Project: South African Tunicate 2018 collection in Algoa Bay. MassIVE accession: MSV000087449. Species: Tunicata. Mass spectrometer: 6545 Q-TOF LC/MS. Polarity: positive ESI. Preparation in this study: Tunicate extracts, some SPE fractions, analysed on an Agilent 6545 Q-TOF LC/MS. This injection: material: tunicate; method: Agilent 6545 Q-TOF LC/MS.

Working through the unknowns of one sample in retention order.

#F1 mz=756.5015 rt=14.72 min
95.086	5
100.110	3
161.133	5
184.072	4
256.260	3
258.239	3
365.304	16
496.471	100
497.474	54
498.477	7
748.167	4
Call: Likely the lipid PI-Cer 31:0;O3 (C37H74NO12P, [M+H]+). Confidence 0.88.
Annotated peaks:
- 95.086 C7H11+
- 161.133 C12H17+
- 365.304 C23H41O3+
- 496.471 C31H62NO3+

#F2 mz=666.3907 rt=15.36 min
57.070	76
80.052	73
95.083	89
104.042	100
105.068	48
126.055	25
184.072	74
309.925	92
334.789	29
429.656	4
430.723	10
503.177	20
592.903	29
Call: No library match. Formula: undetermined. Low-mass fragments fit 126.055 C6H8NO2+, 57.070 C4H9+.

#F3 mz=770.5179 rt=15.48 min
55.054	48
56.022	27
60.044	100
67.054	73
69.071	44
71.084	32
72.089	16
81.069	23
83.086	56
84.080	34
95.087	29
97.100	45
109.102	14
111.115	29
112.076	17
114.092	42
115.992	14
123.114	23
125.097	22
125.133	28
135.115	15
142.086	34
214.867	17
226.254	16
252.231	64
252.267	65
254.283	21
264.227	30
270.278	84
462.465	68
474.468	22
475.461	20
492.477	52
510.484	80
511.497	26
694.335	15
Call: Ion formula probably C38H77NO12P+. Confidence 0.63.
Annotated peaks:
- 55.054 C4H7+
- 67.054 C5H7+
- 69.071 C5H9+
- 81.069 C6H9+
- 83.086 C6H11+
- 109.102 C8H13+
- 125.133 C9H17+
- 252.231 C16H30NO+
- 252.267 C17H34N+
- 254.283 C17H36N+
- 270.278 C17H36NO+
- 462.465 C31H60NO+
- 474.468 C32H60NO+
- 492.477 C32H62NO2+
- 510.484 C32H64NO3+
